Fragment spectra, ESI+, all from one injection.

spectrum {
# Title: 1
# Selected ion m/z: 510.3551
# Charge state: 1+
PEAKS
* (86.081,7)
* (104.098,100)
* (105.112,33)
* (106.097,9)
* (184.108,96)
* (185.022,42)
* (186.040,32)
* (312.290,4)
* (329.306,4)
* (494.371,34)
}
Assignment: Best ion formula, uncertain: C25H53NO7P+. RT 16.6 min.

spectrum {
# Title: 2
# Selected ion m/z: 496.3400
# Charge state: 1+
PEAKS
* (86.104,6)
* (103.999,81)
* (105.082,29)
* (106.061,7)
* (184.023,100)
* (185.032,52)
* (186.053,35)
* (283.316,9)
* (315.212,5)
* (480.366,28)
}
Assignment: Best ion formula, uncertain: C24H51NO7P+. RT 16.6 min.

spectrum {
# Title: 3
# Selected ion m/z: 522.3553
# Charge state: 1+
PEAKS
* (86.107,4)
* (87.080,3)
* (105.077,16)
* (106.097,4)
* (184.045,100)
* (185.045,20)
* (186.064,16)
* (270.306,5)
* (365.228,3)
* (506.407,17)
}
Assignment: Best ion formula, uncertain: C26H53NO7P+. RT 16.6 min.

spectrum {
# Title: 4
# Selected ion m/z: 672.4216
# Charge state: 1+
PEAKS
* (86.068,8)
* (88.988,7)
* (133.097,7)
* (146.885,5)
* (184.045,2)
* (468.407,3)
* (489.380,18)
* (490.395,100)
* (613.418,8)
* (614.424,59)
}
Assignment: Best ion formula, uncertain: C33H64NNaO9P+. A better scan would help confirm this. RT 16.6 min.

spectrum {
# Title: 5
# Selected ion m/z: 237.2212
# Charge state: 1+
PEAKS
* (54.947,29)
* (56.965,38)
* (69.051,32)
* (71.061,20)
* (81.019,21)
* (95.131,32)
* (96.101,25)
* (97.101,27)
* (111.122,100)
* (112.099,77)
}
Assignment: Best ion formula, uncertain: C16H29O+. Some main peaks are unassigned, so the spectrum may be mixed. RT 16.6 min.

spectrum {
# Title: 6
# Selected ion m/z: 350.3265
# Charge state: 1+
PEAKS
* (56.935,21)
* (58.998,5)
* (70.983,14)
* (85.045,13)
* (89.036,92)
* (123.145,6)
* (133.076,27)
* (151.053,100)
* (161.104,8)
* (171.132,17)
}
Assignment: No confident formula. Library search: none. RT 16.6 min.

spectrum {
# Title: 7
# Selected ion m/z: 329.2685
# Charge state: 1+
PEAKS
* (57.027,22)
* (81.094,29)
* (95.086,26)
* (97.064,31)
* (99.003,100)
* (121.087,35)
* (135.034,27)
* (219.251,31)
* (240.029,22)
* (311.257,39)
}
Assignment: Best ion formula, uncertain: C19H37O4+. Some main peaks are unassigned, so the spectrum may be mixed. RT 16.6 min.

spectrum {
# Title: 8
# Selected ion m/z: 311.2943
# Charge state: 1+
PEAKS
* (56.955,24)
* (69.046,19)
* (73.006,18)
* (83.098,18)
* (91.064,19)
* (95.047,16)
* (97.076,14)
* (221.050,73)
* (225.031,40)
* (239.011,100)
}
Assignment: Best ion formula, uncertain: C20H39O2+. Some main peaks are unassigned, so the spectrum may be mixed. RT 16.6 min.

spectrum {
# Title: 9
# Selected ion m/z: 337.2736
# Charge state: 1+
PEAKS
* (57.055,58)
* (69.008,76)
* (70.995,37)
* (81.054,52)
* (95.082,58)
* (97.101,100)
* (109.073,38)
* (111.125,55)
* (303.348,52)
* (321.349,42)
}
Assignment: Best ion formula, uncertain: C21H37O3+. Some main peaks are unassigned, so the spectrum may be mixed. RT 16.6 min.

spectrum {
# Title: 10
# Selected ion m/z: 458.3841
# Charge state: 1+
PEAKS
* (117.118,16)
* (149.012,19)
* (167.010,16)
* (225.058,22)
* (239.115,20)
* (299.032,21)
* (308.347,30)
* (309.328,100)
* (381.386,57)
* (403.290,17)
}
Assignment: The ion is C26H52NO5+. A better scan would help confirm this. Some main peaks are unassigned, so the spectrum may be mixed. RT 16.6 min.

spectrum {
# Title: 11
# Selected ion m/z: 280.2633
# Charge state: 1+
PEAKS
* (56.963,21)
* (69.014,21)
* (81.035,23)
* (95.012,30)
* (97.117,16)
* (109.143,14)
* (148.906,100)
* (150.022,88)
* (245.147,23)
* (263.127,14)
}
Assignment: Best ion formula, uncertain: C18H34NO+. Some main peaks are unassigned, so the spectrum may be mixed. RT 16.6 min.

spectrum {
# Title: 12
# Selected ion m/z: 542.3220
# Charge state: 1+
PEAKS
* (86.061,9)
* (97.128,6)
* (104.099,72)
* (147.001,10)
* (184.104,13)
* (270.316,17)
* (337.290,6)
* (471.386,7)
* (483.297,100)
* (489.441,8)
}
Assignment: The ion is C26H50NNaO7P+. Another ion of the same compound would help confirm this. Some main peaks are unassigned, so the spectrum may be mixed. RT 16.6 min.

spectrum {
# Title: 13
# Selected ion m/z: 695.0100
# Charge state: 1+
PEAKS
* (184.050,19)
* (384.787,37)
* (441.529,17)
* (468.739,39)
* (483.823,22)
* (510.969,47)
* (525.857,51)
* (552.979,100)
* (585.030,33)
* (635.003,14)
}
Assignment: Likely inorganic or metal-containing ion. (p = 0.65). RT 16.6 min.

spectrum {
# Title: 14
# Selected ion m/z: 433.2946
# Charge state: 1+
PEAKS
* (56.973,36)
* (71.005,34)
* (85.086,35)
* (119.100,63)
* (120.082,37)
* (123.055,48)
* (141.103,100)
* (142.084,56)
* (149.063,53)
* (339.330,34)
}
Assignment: No confident formula. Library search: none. RT 16.6 min.

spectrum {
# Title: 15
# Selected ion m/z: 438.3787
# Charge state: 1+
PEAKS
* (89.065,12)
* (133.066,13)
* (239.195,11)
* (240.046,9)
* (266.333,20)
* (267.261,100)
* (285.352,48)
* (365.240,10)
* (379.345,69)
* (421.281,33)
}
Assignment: The ion is C23H52NO6+. A better scan would help confirm this. RT 16.6 min.

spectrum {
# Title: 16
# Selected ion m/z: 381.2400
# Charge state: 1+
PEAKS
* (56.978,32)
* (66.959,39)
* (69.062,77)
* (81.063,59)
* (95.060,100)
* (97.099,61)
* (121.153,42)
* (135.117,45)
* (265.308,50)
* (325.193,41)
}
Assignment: No confident formula. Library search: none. RT 16.6 min.

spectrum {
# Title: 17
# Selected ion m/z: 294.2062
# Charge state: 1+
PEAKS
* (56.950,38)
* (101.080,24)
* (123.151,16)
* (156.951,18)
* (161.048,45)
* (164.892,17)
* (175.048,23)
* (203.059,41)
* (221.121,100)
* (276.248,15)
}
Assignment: Best ion formula, uncertain: C17H28NO3+. Some main peaks are unassigned, so the spectrum may be mixed. RT 16.7 min.

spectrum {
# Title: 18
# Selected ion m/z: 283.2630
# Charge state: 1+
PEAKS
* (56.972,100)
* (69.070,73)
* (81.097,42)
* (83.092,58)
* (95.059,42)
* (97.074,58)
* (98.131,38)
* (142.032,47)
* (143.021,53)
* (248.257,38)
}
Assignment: Best ion formula, uncertain: C18H35O2+. Some main peaks are unassigned, so the spectrum may be mixed. RT 16.7 min.

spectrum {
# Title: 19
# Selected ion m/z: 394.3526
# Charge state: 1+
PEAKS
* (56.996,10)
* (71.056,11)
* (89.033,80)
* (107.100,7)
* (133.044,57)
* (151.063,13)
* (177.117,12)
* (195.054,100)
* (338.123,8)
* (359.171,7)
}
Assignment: The ion is C21H48NO5+. A better scan would help confirm this. RT 16.7 min.

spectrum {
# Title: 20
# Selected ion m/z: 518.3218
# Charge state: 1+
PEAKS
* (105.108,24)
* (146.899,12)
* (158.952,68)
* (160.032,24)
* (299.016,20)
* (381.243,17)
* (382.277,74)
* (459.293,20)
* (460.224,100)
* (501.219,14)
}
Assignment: Best ion formula, uncertain: C24H50NNaO7P+. RT 16.7 min.

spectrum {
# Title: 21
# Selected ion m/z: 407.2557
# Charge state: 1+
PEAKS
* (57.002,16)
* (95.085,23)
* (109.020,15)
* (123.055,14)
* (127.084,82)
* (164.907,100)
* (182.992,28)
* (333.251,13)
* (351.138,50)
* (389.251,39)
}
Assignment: Best ion formula, uncertain: C20H40O6P+. Another ion of the same compound would help confirm this. RT 16.7 min.

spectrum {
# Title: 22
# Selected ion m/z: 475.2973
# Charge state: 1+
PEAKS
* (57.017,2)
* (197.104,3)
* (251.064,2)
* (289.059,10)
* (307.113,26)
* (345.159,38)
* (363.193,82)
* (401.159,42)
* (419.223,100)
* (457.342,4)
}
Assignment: Best ion formula, uncertain: C28H44O4P+. A better scan would help confirm this. Some main peaks are unassigned, so the spectrum may be mixed. RT 16.7 min.

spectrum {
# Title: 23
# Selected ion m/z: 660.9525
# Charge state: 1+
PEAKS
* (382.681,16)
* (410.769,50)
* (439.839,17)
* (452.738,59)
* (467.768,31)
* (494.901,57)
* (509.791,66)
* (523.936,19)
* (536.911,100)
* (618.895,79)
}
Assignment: Likely inorganic or metal-containing ion. (p = 0.65). RT 16.7 min.

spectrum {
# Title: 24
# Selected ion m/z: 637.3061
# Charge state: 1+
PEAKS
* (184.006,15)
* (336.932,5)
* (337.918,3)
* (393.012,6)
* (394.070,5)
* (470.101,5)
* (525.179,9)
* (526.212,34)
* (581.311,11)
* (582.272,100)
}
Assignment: Best ion formula, uncertain: C33H51O8P2+. Another ion of the same compound would help confirm this. RT 16.7 min.

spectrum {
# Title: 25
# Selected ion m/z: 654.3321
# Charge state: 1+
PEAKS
* (184.083,9)
* (185.051,2)
* (186.013,2)
* (393.165,4)
* (469.216,3)
* (525.283,22)
* (581.263,100) C29H45NO7P2+•
* (637.344,68)
}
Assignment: Best ion formula, uncertain: C33H54NO8P2+. A better scan would help confirm this. (p = 0.82). RT 16.7 min.

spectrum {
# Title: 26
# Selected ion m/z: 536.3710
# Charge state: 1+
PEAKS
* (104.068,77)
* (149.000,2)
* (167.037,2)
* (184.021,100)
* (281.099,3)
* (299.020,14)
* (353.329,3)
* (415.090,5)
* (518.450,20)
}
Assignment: The ion is C27H55NO7P+. A better scan would help confirm this. Some main peaks are unassigned, so the spectrum may be mixed. RT 16.7 min.

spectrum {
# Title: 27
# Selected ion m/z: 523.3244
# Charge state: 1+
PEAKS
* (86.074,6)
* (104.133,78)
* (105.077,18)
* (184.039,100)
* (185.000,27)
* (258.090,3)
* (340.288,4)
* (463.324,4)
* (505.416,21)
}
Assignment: The ion is C27H48NaO8+. A better scan would help confirm this. Some main peaks are unassigned, so the spectrum may be mixed. RT 16.7 min.

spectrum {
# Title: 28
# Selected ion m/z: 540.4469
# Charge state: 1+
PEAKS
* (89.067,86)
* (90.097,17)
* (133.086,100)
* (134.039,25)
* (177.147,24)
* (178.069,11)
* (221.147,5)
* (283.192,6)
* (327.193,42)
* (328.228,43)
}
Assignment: Likely formula C28H58O8 ([M+NH4]+, ion C28H62NO8+). RT 16.7 min.

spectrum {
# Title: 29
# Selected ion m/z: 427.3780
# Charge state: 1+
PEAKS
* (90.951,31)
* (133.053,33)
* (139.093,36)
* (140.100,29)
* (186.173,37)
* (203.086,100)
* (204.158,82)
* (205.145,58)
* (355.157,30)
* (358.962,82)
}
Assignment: Best ion formula, uncertain: C26H51O4+. Some main peaks are unassigned, so the spectrum may be mixed. RT 16.7 min.

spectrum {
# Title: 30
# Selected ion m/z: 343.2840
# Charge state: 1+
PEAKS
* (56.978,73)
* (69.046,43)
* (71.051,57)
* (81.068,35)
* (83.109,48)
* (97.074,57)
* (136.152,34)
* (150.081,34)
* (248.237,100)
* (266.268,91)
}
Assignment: The ion is C20H39O4+. A better scan would help confirm this. Some main peaks are unassigned, so the spectrum may be mixed. RT 16.7 min.

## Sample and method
Organism: Homo sapiens
Acquired on: Orbitrap Eclipse
This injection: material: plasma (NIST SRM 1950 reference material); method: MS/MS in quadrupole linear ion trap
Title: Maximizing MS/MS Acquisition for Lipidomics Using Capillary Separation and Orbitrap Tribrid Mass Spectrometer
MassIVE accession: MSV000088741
